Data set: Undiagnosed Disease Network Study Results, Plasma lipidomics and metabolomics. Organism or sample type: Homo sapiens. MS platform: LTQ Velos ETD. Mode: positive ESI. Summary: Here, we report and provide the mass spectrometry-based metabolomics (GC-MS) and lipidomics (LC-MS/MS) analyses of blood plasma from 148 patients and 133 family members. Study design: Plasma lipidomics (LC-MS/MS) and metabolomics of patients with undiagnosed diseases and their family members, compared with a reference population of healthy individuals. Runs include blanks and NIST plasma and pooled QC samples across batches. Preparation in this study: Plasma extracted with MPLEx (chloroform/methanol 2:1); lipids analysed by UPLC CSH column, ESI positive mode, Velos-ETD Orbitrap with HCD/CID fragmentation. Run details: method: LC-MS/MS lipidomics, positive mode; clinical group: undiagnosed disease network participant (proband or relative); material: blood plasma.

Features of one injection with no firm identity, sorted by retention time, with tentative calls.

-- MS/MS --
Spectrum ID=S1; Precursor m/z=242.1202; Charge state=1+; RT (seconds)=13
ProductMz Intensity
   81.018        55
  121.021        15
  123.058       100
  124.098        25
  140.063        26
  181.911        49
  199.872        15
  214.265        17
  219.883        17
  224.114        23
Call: Best ion formula, uncertain: C12H20NO2S+. This scan alone may not settle the call. Some main peaks are unassigned, so the spectrum may be mixed.

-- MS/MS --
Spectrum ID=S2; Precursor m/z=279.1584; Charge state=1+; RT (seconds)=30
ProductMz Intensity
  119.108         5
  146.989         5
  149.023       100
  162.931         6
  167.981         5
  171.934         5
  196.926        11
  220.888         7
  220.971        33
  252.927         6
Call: Ion formula C16H23O4+; adduct and structure open. Class: Benzene and substituted derivatives. This scan alone may not settle the call. Estimated probability 0.93.
Assigned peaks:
m/z 149.023 C8H5O3+
Chance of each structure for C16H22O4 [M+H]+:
Dibutyl phthalate, CCCCOC(=O)c1ccccc1C(=O)OCCCC 0.22
Diisobutyl phthalate, CC(C)COC(=O)c1ccccc1C(=O)OCC(C)C 0.06
Octyl hydrogen phthalate, CCCCCCCCOC(=O)c1ccccc1C(=O)O 0.05
not listed 0.67

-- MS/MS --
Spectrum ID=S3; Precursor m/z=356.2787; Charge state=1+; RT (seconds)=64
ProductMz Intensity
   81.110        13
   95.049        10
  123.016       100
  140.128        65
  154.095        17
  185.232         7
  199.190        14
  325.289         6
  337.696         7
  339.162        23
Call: Best ion formula, uncertain: C20H38NO4+. This scan alone may not settle the call. Some main peaks are unassigned, so the spectrum may be mixed.

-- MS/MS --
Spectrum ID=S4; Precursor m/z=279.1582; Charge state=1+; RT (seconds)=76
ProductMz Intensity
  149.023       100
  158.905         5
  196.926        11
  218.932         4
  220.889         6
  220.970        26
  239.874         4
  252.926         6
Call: C16H23O4+; most likely C16H22O4 as [M+H]+. No structure assigned. Class: Benzene and substituted derivatives. This scan alone may not settle the call. Estimated probability 0.86.
Assigned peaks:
m/z 149.023 C8H5O3+
Chance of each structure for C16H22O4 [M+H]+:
Dibutyl phthalate, CCCCOC(=O)c1ccccc1C(=O)OCCCC 0.30
Diisobutyl phthalate, CC(C)COC(=O)c1ccccc1C(=O)OCC(C)C 0.07
MEHP, CCCCC(CC)COC(=O)c1ccccc1C(=O)O 0.04
Octyl hydrogen phthalate, CCCCCCCCOC(=O)c1ccccc1C(=O)O 0.04
not listed 0.55

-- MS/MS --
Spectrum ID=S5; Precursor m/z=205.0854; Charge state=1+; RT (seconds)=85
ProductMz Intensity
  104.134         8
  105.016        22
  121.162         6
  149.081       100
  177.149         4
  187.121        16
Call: Best ion formula, uncertain: C12H13O3+. This scan alone may not settle the call. Some main peaks are unassigned, so the spectrum may be mixed.

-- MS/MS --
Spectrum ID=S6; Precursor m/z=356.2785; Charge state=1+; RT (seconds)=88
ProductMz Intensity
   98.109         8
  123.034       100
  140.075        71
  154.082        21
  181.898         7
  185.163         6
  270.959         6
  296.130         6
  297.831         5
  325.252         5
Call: Best ion formula, uncertain: C20H38NO4+. This scan alone may not settle the call. Some main peaks are unassigned, so the spectrum may be mixed.

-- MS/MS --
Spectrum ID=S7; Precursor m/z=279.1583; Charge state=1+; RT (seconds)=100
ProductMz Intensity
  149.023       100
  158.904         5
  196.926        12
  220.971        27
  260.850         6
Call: C16H23O4+; most likely C16H22O4 as [M+H]+. No structure assigned. Class: Benzene and substituted derivatives. Estimated probability 0.94.
Assigned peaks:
m/z 149.023 C8H5O3+
Chance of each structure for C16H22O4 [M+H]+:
Dibutyl phthalate, CCCCOC(=O)c1ccccc1C(=O)OCCCC 0.30
Diisobutyl phthalate, CC(C)COC(=O)c1ccccc1C(=O)OCC(C)C 0.11
MEHP, CCCCC(CC)COC(=O)c1ccccc1C(=O)O 0.08
Octyl hydrogen phthalate, CCCCCCCCOC(=O)c1ccccc1C(=O)O 0.05
not listed 0.46

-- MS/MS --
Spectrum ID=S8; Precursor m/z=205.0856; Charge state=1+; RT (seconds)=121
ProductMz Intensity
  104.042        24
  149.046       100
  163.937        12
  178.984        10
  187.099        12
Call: Likely siloxane background ion. This scan alone may not settle the call. Estimated probability 0.90.

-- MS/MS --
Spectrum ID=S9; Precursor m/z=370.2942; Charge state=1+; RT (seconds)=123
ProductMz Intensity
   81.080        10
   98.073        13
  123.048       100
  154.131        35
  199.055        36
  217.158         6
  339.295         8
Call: Best ion formula, uncertain: C21H40NO4+. This scan alone may not settle the call.

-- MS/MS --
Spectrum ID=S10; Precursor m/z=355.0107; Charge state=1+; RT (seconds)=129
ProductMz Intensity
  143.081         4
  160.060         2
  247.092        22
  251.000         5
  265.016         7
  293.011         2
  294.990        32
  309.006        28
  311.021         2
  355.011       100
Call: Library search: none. No confident formula. Mass differences fit CH2O2 to 309.006, C2H4O2 to 294.990. Small ions: 143.081 C6H11N2O2+.

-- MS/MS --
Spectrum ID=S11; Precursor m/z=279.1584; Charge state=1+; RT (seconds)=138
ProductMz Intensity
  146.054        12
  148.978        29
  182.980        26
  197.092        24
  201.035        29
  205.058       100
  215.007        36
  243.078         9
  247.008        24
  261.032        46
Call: Best ion formula, uncertain: C16H23O4+. This scan alone may not settle the call. Some main peaks are unassigned, so the spectrum may be mixed.

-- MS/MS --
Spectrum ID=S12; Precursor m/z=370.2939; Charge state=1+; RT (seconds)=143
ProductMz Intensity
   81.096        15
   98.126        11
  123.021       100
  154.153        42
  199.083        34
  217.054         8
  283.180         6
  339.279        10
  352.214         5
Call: Best ion formula, uncertain: C21H40NO4+. This scan alone may not settle the call. Some main peaks are unassigned, so the spectrum may be mixed.

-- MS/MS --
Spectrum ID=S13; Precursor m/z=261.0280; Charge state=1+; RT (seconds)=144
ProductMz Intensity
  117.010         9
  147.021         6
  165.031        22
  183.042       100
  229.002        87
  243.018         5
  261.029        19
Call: Likely metal adduct ion. Estimated probability 0.72.

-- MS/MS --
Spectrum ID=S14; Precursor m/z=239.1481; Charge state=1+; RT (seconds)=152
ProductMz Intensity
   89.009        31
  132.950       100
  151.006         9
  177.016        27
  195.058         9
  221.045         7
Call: Ion formula C10H23O6+; adduct and structure open. This scan alone may not settle the call. Some main peaks are unassigned, so the spectrum may be mixed.

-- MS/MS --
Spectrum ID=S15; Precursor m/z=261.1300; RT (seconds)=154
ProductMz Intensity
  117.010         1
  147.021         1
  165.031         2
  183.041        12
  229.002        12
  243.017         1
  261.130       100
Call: Ion formula C10H22NaO6+; adduct and structure open. This ion alone may not settle the call.

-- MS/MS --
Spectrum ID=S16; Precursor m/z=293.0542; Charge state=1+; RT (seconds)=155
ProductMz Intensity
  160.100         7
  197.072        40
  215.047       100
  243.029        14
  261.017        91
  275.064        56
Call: Likely inorganic or metal-containing ion. This scan alone may not settle the call. Estimated probability 0.78.

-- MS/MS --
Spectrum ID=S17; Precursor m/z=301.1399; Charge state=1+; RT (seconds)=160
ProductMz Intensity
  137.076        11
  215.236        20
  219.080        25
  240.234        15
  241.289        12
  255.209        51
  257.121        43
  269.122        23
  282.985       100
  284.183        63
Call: Best ion formula, uncertain: C16H22NaO4+. This ion alone may not settle the call. Some main peaks are unassigned, so the spectrum may be mixed.

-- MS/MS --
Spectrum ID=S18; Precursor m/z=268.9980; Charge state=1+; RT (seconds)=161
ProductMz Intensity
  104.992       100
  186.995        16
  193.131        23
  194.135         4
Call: Probably not a sample metabolite as such: salt cluster ion, C6H9O6Na4+. This scan alone may not settle the call. Estimated probability 0.90.

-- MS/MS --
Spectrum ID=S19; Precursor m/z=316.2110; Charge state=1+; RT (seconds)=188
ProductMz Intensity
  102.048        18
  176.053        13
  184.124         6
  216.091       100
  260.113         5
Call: Ion formula C16H30NO5+; adduct and structure open. This scan alone may not settle the call. Some main peaks are unassigned, so the spectrum may be mixed.

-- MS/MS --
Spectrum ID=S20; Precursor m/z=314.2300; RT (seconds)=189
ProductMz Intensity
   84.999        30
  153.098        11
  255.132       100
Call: Best ion formula, uncertain: C17H32NO4+. This scan alone may not settle the call. Some main peaks are unassigned, so the spectrum may be mixed.

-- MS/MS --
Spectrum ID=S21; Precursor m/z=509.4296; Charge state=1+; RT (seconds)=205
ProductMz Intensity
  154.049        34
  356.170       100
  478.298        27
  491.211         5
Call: Best ion formula, uncertain: C30H57N2O4+. This scan alone may not settle the call.

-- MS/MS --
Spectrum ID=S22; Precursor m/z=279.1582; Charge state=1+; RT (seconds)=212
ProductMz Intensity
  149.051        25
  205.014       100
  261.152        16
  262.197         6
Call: Best ion formula, uncertain: C16H23O4+. This scan alone may not settle the call. Some main peaks are unassigned, so the spectrum may be mixed.

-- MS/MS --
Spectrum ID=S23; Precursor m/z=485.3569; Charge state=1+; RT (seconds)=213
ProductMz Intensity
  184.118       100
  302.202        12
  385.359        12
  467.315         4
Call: Best ion formula, uncertain: C26H49N2O6+. This scan alone may not settle the call. Some main peaks are unassigned, so the spectrum may be mixed.

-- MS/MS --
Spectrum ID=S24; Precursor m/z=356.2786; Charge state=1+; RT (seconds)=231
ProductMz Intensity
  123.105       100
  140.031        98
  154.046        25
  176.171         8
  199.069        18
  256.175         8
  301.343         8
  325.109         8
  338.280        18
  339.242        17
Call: Best ion formula, uncertain: C20H38NO4+. This scan alone may not settle the call.

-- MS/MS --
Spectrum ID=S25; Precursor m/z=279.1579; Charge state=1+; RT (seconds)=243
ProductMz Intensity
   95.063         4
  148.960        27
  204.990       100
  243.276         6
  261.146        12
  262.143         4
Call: Ion formula C16H23O4+; adduct and structure open. This scan alone may not settle the call. Some main peaks are unassigned, so the spectrum may be mixed.

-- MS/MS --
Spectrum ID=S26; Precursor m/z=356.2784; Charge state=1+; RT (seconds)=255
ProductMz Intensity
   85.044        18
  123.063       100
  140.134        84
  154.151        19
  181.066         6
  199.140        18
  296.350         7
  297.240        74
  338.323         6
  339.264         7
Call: Best ion formula, uncertain: C20H38NO4+. This scan alone may not settle the call. Some main peaks are unassigned, so the spectrum may be mixed.

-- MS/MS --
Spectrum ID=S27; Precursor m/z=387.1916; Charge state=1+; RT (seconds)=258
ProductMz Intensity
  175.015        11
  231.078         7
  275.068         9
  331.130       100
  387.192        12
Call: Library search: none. Candidate ion formulas, none certain: C19H32O6P+ (100% of fragment height). Mass differences fit C4H8 to 331.130.

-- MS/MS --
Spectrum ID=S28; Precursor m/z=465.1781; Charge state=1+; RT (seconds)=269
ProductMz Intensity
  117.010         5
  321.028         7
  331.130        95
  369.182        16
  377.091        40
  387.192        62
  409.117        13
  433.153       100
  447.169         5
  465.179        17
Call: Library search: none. Candidate ion formulas, none certain: C20H35O8P2+ (100% of fragment height). Top candidate: [M+H]+ of C20H34O8P2. Under C20H35O8P2+: main product ions: 447.169 C20H33O7P2+, 433.153 C19H31O7P2+, 409.117 C16H27O8P2+, 377.091 C15H23O7P2+, 369.182 C19H30O5P+, 321.028 C11H15O7P2+. Mass differences fit CH4O to 433.153, C4H8 to 409.117.

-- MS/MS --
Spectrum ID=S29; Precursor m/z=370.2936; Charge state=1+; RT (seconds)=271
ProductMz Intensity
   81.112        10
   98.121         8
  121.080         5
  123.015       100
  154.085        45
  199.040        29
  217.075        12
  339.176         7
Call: Best ion formula, uncertain: C21H40NO4+. This scan alone may not settle the call.

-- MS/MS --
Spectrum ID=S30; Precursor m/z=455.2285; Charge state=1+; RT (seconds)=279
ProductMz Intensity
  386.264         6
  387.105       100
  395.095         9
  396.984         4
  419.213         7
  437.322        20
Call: Best ion formula, uncertain: C25H27N8O+. This scan alone may not settle the call. Some main peaks are unassigned, so the spectrum may be mixed.
